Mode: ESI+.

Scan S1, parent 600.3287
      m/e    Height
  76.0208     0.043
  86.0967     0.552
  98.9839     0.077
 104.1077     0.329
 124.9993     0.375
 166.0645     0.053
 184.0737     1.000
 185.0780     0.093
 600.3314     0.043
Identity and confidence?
C30H51NO9P+; most likely C30H50NO9P as [M+H]+. No structure assigned. Observed at 174 s.
Peak formulas, by exact mass: 600.3314: C30H51NO9P+ (precursor); 124.9993: C2H6O4P+; 104.1077: C5H14NO+; 98.9839: H4O4P+; 86.0967: C5H12N+

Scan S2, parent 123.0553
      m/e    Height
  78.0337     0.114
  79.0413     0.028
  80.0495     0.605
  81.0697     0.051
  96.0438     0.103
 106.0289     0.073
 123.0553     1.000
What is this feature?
Likely Nicotinamide, NC(=O)c1cccnc1 (C6H6N2O, [M+H]+). Observed at 174 s.
Peak formulas, by exact mass: 123.0553: C6H7N2O+ (precursor); 106.0289: C6H4NO+ (loss of NH3); 96.0438: C5H6NO+ (loss of HCN); 80.0495: C5H6N+ (loss of HNCO); 78.0337: C5H4N+ (loss of CH3NO)
Structure candidates for C6H6N2O [M+H]+, most likely first: 89% Nicotinamide, NC(=O)c1cccnc1; 11% something else

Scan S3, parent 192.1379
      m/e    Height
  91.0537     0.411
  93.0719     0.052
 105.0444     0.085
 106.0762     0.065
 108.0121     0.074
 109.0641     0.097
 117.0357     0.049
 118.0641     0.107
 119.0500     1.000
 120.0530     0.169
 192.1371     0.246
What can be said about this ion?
Likely DEET, CCN(CC)C(=O)c1cccc(C)c1 (C12H17NO, [M+H]+). Likely class: Benzene and substituted derivatives. Observed at 177 s.
Peak formulas, by exact mass: 192.1371: C12H18NO+ (precursor); 119.0500: C8H7O+ from *C(=O)c1cccc(C)c1; 118.0641: C8H8N+ (loss of C4H10O); 109.0641: C7H9O+ (loss of C5H9N); 91.0537: C7H7+ from *c1cccc(C)c1
Structure candidates for C12H17NO [M+H]+, most likely first: 87% DEET, CCN(CC)C(=O)c1cccc(C)c1; 13% something else

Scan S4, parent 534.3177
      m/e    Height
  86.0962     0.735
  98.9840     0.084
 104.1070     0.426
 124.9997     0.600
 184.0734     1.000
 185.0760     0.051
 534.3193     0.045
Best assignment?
Likely the lipid PC 18:2 (C26H48NO8P, [M+H]+). Observed at 181 s.
Peak formulas, by exact mass: 534.3193: C26H49NO8P+ (precursor); 184.0734: C5H15NO4P+; 124.9997: C2H6O4P+; 104.1070: C5H14NO+; 98.9840: H4O4P+; 86.0962: C5H12N+

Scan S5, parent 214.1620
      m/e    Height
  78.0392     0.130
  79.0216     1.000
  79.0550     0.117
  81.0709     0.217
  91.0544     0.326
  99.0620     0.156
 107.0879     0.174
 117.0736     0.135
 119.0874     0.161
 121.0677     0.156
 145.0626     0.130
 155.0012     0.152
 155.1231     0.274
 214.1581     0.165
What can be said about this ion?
Low-mass fragments fit 81.0709 C6H9+, 79.0550 C6H7+. Observed at 182 s.

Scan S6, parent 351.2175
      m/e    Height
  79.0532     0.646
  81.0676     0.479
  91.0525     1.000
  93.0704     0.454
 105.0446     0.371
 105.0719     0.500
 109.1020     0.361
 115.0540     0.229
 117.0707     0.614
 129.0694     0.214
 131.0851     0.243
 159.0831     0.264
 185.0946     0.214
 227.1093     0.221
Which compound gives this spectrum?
C20H31O5+; most likely C20H30O5 as [M+H]+. No structure assigned. Observed at 182 s.
Peak formulas, by exact mass: 185.0946: C13H13O+ (loss of C7H18O4); 131.0851: C10H11+; 129.0694: C10H9+; 117.0707: C9H9+; 115.0540: C9H7+; 109.1020: C8H13+; 93.0704: C7H9+; 91.0525: C7H7+; 79.0532: C6H7+

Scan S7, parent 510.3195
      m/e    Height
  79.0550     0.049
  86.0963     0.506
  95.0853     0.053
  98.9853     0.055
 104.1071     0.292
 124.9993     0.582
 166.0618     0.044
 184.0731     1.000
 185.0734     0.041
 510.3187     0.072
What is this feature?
Tentatively the lipid LPC 16:1;O (C24H48NO8P, [M+H]+). Observed at 183 s.
Peak formulas, by exact mass: 510.3187: C24H49NO8P+ (precursor); 184.0731: C5H15NO4P+; 166.0618: C5H13NO3P+; 124.9993: C2H6O4P+; 104.1071: C5H14NO+; 98.9853: H4O4P+; 95.0853: C7H11+; 86.0963: C5H12N+; 79.0550: C6H7+

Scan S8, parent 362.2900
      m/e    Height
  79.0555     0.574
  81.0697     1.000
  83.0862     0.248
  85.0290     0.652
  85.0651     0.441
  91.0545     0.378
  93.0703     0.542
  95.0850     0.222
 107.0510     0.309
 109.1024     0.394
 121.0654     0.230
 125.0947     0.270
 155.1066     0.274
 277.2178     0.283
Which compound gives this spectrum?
Likely the lipid FA 18:1;O3 methyl ester (C19H36O5, [M+NH4]+). Observed at 184 s.
Peak formulas, by exact mass: 277.2178: C18H29O2+ (loss of CH11NO3); 155.1066: C9H15O2+; 125.0947: C8H13O+; 121.0654: C8H9O+; 109.1024: C8H13+; 107.0510: C7H7O+; 95.0850: C7H11+; 93.0703: C7H9+; 91.0545: C7H7+; 85.0651: C5H9O+; 85.0290: C4H5O2+; 83.0862: C6H11+; 81.0697: C6H9+; 79.0555: C6H7+

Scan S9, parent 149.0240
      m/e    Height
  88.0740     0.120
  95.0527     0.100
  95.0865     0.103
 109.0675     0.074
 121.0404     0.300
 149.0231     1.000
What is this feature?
Tentative composition C8H5O3+. This scan alone may not settle the call. Observed at 185 s.

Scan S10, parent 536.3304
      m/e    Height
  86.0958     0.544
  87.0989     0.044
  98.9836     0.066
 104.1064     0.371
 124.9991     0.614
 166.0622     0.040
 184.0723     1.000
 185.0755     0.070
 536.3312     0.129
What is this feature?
C26H51NO8P+; most likely C26H50NO8P as [M+H]+. No structure assigned. Likely class: Glycerophospholipids. Observed at 186 s.
Peak formulas, by exact mass: 536.3312: C26H51NO8P+ (precursor); 184.0723: C5H15NO4P+; 166.0622: C5H13NO3P+; 124.9991: C2H6O4P+; 104.1064: C5H14NO+; 98.9836: H4O4P+; 86.0958: C5H12N+

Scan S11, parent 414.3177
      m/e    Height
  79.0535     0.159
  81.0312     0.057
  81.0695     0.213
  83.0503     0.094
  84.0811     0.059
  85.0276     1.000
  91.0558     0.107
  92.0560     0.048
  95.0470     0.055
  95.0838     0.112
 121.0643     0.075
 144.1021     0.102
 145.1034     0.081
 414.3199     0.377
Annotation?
C23H44NO5+; most likely C23H43NO5 as [M+H]+. No structure assigned. This scan alone may not settle the call. Observed at 187 s.
Peak formulas, by exact mass: 414.3199: C23H44NO5+ (precursor); 144.1021: C7H14NO2+; 121.0643: C8H9O+; 95.0838: C7H11+; 91.0558: C7H7+; 85.0276: C4H5O2+; 84.0811: C5H10N+; 83.0503: C5H7O+; 81.0695: C6H9+; 79.0535: C6H7+

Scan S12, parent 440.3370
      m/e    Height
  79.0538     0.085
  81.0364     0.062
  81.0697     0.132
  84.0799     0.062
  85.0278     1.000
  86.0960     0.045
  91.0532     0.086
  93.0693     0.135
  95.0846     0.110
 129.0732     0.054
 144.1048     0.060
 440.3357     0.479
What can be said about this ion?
The ion is C25H46NO5+. This scan alone may not settle the call. Observed at 188 s.
Peak formulas, by exact mass: 440.3357: C25H46NO5+ (precursor); 95.0846: C7H11+; 93.0693: C7H9+; 91.0532: C7H7+; 86.0960: C5H12N+; 85.0278: C4H5O2+; 84.0799: C5H10N+; 81.0697: C6H9+; 79.0538: C6H7+

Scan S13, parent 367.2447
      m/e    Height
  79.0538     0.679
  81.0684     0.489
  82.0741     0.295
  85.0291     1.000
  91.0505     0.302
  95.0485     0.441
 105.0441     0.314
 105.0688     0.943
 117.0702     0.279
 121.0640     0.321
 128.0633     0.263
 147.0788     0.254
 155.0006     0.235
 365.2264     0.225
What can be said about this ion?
The ion is C21H35O5+. This scan alone may not settle the call. Observed at 188 s.
Peak formulas, by exact mass: 147.0788: C10H11O+; 121.0640: C8H9O+; 117.0702: C9H9+; 105.0688: C8H9+; 95.0485: C6H7O+; 85.0291: C4H5O2+; 81.0684: C6H9+; 79.0538: C6H7+

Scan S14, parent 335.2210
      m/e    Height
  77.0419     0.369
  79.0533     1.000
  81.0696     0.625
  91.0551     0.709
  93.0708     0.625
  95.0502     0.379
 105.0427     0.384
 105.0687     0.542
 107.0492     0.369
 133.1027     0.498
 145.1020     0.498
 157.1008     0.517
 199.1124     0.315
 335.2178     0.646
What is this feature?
C20H31O4+; most likely C20H30O4 as [M+H]+. No structure assigned. Observed at 189 s.
Peak formulas, by exact mass: 335.2178: C20H31O4+ (precursor); 157.1008: C12H13+ (loss of C8H18O4); 145.1020: C11H13+ (loss of C9H18O4); 133.1027: C10H13+; 107.0492: C7H7O+; 105.0687: C8H9+; 95.0502: C6H7O+; 93.0708: C7H9+; 91.0551: C7H7+; 81.0696: C6H9+; 79.0533: C6H7+

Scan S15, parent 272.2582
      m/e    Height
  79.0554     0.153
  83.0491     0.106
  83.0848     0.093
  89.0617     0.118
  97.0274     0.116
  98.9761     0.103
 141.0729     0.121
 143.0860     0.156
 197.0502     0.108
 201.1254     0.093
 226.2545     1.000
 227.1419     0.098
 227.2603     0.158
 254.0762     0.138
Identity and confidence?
Tentative composition C16H34NO2+. Observed at 190 s.
Peak formulas, by exact mass: 226.2545: C15H32N+ (loss of CH2O2); 83.0848: C6H11+ (loss of C10H23NO2); 83.0491: C5H7O+ (loss of C11H27NO); 79.0554: C6H7+ (loss of C10H27NO2)

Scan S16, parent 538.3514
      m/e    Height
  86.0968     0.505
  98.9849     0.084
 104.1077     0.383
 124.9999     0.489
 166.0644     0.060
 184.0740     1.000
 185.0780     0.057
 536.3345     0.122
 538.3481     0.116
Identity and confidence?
C26H53NO8P+; most likely C26H52NO8P as [M+H]+. No structure assigned. Likely class: Glycerophospholipids. Observed at 190 s.
Peak formulas, by exact mass: 538.3481: C26H53NO8P+ (precursor); 124.9999: C2H6O4P+; 104.1077: C5H14NO+; 98.9849: H4O4P+; 86.0968: C5H12N+

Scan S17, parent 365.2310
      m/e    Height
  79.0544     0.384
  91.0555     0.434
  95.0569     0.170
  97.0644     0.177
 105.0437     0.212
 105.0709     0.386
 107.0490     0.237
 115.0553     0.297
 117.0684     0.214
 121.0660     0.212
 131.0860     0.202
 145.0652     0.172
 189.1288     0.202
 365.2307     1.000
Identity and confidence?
The ion is C21H33O5+. This scan alone may not settle the call. Observed at 192 s.
Peak formulas, by exact mass: 365.2307: C21H33O5+ (precursor); 189.1288: C13H17O+ (loss of C8H16O4); 145.0652: C10H9O+; 131.0860: C10H11+; 121.0660: C8H9O+; 117.0684: C9H9+; 115.0553: C9H7+; 107.0490: C7H7O+; 105.0709: C8H9+; 97.0644: C6H9O+; 91.0555: C7H7+; 79.0544: C6H7+
Structure candidates for C21H32O5 [M+H]+, most likely first: 16% CCOCC(C)(C)C(O)C=CC1C=CC(=O)C1CC=CCCCC(=O)O; 84% something else

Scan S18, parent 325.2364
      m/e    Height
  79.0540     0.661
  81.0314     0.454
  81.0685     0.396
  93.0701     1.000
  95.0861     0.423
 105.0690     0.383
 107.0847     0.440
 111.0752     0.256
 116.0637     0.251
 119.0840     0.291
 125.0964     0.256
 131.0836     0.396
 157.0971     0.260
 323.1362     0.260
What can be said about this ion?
Tentative composition C19H33O4+. Observed at 194 s.
Peak formulas, by exact mass: 125.0964: C8H13O+; 119.0840: C9H11+; 107.0847: C8H11+; 105.0690: C8H9+; 95.0861: C7H11+; 93.0701: C7H9+; 81.0685: C6H9+; 79.0540: C6H7+

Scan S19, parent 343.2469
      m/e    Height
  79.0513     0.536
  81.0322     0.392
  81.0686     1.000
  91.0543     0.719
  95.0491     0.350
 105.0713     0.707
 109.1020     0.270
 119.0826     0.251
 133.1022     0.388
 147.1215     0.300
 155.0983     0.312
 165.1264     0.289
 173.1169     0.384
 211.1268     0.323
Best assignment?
Tentative composition C19H35O5+. Observed at 195 s.
Peak formulas, by exact mass: 173.1169: C9H17O3+ (loss of C10H18O2); 165.1264: C11H17O+ (loss of C8H18O4); 133.1022: C10H13+; 109.1020: C8H13+; 105.0713: C8H9+; 95.0491: C6H7O+; 91.0543: C7H7+; 81.0686: C6H9+; 81.0322: C5H5O+

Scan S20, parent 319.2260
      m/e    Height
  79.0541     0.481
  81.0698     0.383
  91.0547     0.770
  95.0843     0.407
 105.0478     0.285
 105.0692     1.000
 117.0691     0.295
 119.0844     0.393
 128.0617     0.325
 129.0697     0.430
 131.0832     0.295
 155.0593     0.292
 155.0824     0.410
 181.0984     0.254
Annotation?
Not annotated. Observed at 200 s.

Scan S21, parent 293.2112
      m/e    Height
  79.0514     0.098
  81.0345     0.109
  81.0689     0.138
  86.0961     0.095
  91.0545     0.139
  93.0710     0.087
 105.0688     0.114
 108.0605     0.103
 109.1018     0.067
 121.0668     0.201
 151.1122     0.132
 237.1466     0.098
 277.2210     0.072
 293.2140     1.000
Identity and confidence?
Mass differences fit C4H8 to 237.1466. Low-mass fragments fit 109.1018 C8H13+, 93.0710 C7H9+, 86.0961 C5H12N+. Often a marker: 86.0961 (leucine or isoleucine immonium); isomers are possible. Observed at 202 s.

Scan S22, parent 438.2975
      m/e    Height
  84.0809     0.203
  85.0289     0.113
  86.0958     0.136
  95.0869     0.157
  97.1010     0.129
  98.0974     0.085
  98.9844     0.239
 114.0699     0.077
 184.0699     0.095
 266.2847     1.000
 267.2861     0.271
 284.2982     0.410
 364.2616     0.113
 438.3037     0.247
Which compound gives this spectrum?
Likely the lipid LPE O-16:1 (C21H44NO6P, [M+H]+). Observed at 209 s.
Peak formulas, by exact mass: 364.2616: C18H39NO4P+ (loss of C3H6O2); 284.2982: C18H38NO+ (loss of C3H7O5P); 266.2847: C18H36N+ (loss of C3H9O6P); 98.9844: H4O4P+; 98.0974: C6H12N+; 97.1010: C7H13+; 95.0869: C7H11+; 86.0958: C5H12N+; 85.0289: C4H5O2+; 84.0809: C5H10N+

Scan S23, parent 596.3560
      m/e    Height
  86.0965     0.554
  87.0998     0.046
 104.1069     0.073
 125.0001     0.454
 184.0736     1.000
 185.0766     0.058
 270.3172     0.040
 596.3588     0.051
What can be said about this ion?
Likely the lipid PC 20:1;O2 (C28H54NO10P, [M+H]+). Observed at 212 s.
Peak formulas, by exact mass: 270.3172: C18H40N+; 125.0001: C2H6O4P+; 104.1069: C5H14NO+; 86.0965: C5H12N+

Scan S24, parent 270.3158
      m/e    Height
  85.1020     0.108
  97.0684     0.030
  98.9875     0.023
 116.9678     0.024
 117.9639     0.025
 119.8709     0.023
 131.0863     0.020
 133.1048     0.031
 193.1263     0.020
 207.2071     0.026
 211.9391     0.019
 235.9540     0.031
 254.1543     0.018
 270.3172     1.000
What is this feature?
Tentative composition C18H40N+. Observed at 212 s.

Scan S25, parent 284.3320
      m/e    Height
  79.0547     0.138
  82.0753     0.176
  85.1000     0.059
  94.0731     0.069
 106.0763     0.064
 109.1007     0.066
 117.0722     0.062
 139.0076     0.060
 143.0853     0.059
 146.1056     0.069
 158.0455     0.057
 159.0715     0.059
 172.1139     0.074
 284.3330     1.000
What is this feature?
Low-mass fragments fit 85.1000 C6H13+, 79.0547 C6H7+. Observed at 213 s.

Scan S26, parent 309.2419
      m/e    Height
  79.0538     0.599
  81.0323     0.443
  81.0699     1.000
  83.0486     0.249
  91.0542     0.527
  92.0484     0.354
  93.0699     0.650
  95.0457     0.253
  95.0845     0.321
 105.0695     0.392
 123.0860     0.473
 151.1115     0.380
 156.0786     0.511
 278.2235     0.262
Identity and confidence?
Not annotated. Observed at 215 s.

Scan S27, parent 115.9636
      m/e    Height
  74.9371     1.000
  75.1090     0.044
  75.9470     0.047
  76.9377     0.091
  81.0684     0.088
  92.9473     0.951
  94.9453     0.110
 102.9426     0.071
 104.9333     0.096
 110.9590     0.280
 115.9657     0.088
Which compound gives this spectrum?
Reads as inorganic or metal-containing ion. Observed at 224 s.

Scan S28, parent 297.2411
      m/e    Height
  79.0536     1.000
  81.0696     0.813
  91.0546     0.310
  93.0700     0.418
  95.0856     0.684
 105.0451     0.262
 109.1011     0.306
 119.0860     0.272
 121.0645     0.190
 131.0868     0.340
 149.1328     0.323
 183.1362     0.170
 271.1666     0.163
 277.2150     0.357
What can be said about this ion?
The ion is C18H33O3+. This scan alone may not settle the call. Observed at 224 s.
Peak formulas, by exact mass: 183.1362: C11H19O2+ (loss of C7H14O); 149.1328: C11H17+ (loss of C7H16O3); 131.0868: C10H11+ (loss of C8H22O3); 121.0645: C8H9O+ (loss of C10H24O2); 119.0860: C9H11+ (loss of C9H22O3); 109.1011: C8H13+ (loss of C10H20O3); 95.0856: C7H11+; 93.0700: C7H9+; 91.0546: C7H7+; 81.0696: C6H9+; 79.0536: C6H7+

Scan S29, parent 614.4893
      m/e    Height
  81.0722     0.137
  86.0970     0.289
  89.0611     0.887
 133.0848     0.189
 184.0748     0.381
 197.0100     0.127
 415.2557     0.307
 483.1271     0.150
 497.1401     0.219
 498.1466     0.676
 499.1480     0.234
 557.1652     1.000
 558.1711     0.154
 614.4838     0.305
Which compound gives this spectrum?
Low-mass fragments fit 89.0611 C4H9O2+, 86.0970 C5H12N+. Often a marker: 89.0611 (polyethylene glycol unit); isomers are possible. Observed at 231 s.

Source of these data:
Organism or sample type: Mus musculus
Acquired on: maXis
This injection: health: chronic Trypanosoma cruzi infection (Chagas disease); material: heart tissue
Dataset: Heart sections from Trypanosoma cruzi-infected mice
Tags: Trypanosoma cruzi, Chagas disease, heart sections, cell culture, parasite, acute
